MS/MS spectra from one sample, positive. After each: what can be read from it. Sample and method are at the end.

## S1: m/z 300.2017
strong (>30%): 87.044 [C4H7O2+]
medium (5-30%): 89.060 [C4H9O2+] 131.070 [C6H11O3+] 219.123 [C10H19O5+ (C2H11NO2 lost)] 237.133 [C10H21O6+ (C2H9NO lost)]
Identity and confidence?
Tentatively Hexaethylene glycol, OCCOCCOCCOCCOCCOCCO (C12H26O7, [M+NH4]+). Estimated probability 0.60. tR 3.7 min.
Structure candidates for C12H26O7 [M+NH4]+, most likely first: Hexaethylene glycol, OCCOCCOCCOCCOCCOCCO 0.60 | other 0.40

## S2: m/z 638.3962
strong (>30%): 87.044 [C4H7O2+] 89.060 [C4H9O2+] 133.086 [C6H13O3+]
medium (5-30%): 103.039 [C4H7O3+] 103.075 [C5H11O2+] 113.060 [C6H9O2+] 131.070 [C6H11O3+] 175.097 [C8H15O4+] 177.112 [C8H17O4+]
weak (<5%): 95.049 [C6H7O+]
What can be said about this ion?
Ion C27H60NO15+, likely [M+NH4]+ of C27H56O15; structure open. Estimated probability 0.71. tR 4.8 min.

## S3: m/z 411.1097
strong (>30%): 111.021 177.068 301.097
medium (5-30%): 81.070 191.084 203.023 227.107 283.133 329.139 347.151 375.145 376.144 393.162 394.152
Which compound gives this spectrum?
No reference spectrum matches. No formula scored well. By mass alone: 81.070 C6H9+. tR 4.3 min.

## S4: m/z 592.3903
strong (>30%): 89.060 [C4H9O2+] 133.086 [C6H13O3+]
medium (5-30%): 87.044 [C4H7O2+] 131.070 [C6H11O3+] 177.112 [C8H17O4+] 547.332 [C24H51O13+ (C2H7N lost)] 592.392 [precursor]
Which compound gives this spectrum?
Tentatively OCCOCCOCCOCCOCCOCCCCOCCOCCOCCOCCOCCOCCO or a related isomer (C26H54O13, [M+NH4]+). Likely class: Organooxygen compounds. Estimated probability 0.50. tR 4.4 min.
Structure candidates for C26H54O13 [M+NH4]+, most likely first: CCOCCOCCOCCOCCOCCOCCOCCOCCOCCOCCOCCOCCO 0.30 | OCCOCCOCCOCCOCCOCCCCOCCOCCOCCOCCOCCOCCO 0.05 | other 0.65

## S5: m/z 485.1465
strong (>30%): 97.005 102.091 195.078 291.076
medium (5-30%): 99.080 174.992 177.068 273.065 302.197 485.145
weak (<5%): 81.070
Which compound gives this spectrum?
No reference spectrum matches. No formula scored well. By mass alone: 102.091 C5H12NO+, 99.080 C6H11O+. tR 3.4 min.

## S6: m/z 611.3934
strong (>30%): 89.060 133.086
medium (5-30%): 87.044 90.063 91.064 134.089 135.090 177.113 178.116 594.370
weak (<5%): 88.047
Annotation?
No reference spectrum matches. No formula scored well. By mass alone: 133.086 C6H13O3+, 89.060 C4H9O2+, 87.044 C4H7O2+. Commonly read as 133.086 (polyethylene glycol unit), 89.060 (polyethylene glycol unit), though other structures fit. tR 4.7 min.

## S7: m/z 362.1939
strong (>30%): 89.060 [C4H9O2+] 107.026 [C4H8ClO+] 133.086 [C6H13O3+] 151.052 [C6H12ClO2+] 195.078 [C8H16ClO3+] 345.168 [C14H30ClO7+ (NH3 lost)]
medium (5-30%): 75.044 [C3H7O2+] 177.112 [C8H17O4+] 309.134 327.144
weak (<5%): 239.107 362.196 [precursor]
Annotation?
Tentatively OCCOCCOCCOCCOCCOCCOCCCl (C14H29ClO7, [M+NH4]+). Likely class: Organooxygen compounds. Estimated probability 0.62. tR 4.9 min.
Structure candidates for C14H29ClO7 [M+NH4]+, most likely first: OCCOCCOCCOCCOCCOCCOCCCl 0.62 | other 0.38

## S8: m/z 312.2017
strong (>30%): 103.039 [C4H7O3+] 117.055 [C5H9O3+] 133.086 [C6H13O3+] 267.144 [C11H23O7+ (C2H7N lost)] 276.125 294.099 294.135 295.126
medium (5-30%): 87.044 [C4H7O2+] 89.060 [C4H9O2+] 101.060 [C5H9O2+] 248.094 248.130 276.089
Identity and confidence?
Ion C13H30NO7+, likely [M+NH4]+ of C13H26O7; structure open. A better scan would help confirm this. Estimated probability 0.71. tR 3.4 min.

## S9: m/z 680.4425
strong (>30%): 89.060 [C4H9O2+] 133.086 [C6H13O3+]
medium (5-30%): 87.044 [C4H7O2+] 103.039 [C4H7O3+] 177.112 [C8H17O4+]
weak (<5%): 131.070 [C6H11O3+]
What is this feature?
Ion C30H66NO15+, likely [M+NH4]+ of C30H62O15; structure open. Likely class: Organooxygen compounds. Estimated probability 0.87. tR 4.8 min.
Structure candidates for C30H62O15 [M+NH4]+, most likely first: CCOCCOCCOCCOCCOCCOCCOCCOCCOCCOCCOCCOCCOCCOCCO 0.43 | OCCOCCOCCOCCOCCOCCOCCCCOCCOCCOCCOCCOCCOCCOCCO 0.17 | other 0.40

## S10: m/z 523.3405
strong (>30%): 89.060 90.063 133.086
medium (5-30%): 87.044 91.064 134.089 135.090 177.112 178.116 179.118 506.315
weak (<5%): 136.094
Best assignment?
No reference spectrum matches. No formula scored well. Neutral losses: NH3 to 506.315. By mass alone: 133.086 C6H13O3+, 89.060 C4H9O2+, 87.044 C4H7O2+. Commonly read as 133.086 (polyethylene glycol unit), 89.060 (polyethylene glycol unit), though other structures fit. tR 4.3 min.

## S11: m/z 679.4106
strong (>30%): 89.060 [C4H9O2+ (*CCOCCO)] 133.086 [C6H13O3+ (*CCOCCOCCO)]
medium (5-30%): 87.044 [C4H7O2+] 103.039 [C4H7O3+] 177.112 [C8H17O4+ (*CCOCCOCCOCCO)]
weak (<5%): 131.071 [C6H11O3+]
Best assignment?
[M+H]+ of C30H62O16, probably HO-PEG15-OH, OCCOCCOCCOCCOCCOCCOCCOCCOCCOCCOCCOCCOCCOCCOCCO. Likely class: Organooxygen compounds. Estimated probability 0.86. tR 4.9 min.
Structure candidates for C30H62O16 [M+H]+, most likely first: HO-PEG15-OH, OCCOCCOCCOCCOCCOCCOCCOCCOCCOCCOCCOCCOCCOCCOCCO 0.86 | other 0.14

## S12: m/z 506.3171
strong (>30%): 87.044 [C4H7O2+] 89.060 [C4H9O2+]
medium (5-30%): 95.049 [C6H7O+] 113.060 [C6H9O2+] 131.070 [C6H11O3+] 133.086 [C6H13O3+] 175.097 [C8H15O4+]
weak (<5%): 157.086 [C8H13O3+] 177.112 [C8H17O4+]
Which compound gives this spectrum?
Ion formula probably C21H48NO12+. Likely class: Organooxygen compounds. Estimated probability 0.69. tR 4.2 min.
Structure candidates for C21H44O12 [M+NH4]+, most likely first: OCCOCCOCC(COCCOCCO)(COCCOCCO)COCCOCCO 0.10 | COC(O)COCCOCCOCCOCCOCCOCCOCCOCCOCCO 0.05 | other 0.85

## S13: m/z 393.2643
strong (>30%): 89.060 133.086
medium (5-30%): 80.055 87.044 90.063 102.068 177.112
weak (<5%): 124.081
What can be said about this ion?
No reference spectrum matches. Ranked ion formulas (unconfirmed): C23H37O5+, score 0.24. By mass alone: 133.086 C6H13O3+, 89.060 C4H9O2+, 87.044 C4H7O2+. Commonly read as 133.086 (polyethylene glycol unit), 89.060 (polyethylene glycol unit), though other structures fit. tR 5.1 min.

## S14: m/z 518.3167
strong (>30%): 87.044 [C4H7O2+] 89.060 [C4H9O2+]
medium (5-30%): 95.049 [C6H7O+] 113.060 [C6H9O2+] 131.070 [C6H11O3+] 133.086 [C6H13O3+] 212.118
weak (<5%): 177.112 [C8H17O4+]
What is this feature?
Ion C22H48NO12+, likely [M+NH4]+ of C22H44O12; structure open. Likely class: Carboxylic acids and derivatives. A better scan would help confirm this. Estimated probability 0.84. tR 4.1 min.
Structure candidates for C22H44O12 [M+NH4]+, most likely first: CCOC(=O)COCCOCCOCCOCCOCCOCCOCCOCCOCCO (in silico) 0.16 | COC(=O)CCOCCOCCOCCOCCOCCOCCOCCOCCOCCO 0.03 | other 0.81

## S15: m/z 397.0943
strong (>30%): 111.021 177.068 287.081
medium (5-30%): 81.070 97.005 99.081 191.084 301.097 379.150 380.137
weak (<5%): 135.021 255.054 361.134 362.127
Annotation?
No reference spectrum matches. Ranked ion formulas (unconfirmed): C20H18N2O5P+, score 0.15. By mass alone: 99.081 C6H11O+, 81.070 C6H9+. tR 3.3 min.

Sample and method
Source given for the study: environmental samples
Instrument: Q Exactive
Study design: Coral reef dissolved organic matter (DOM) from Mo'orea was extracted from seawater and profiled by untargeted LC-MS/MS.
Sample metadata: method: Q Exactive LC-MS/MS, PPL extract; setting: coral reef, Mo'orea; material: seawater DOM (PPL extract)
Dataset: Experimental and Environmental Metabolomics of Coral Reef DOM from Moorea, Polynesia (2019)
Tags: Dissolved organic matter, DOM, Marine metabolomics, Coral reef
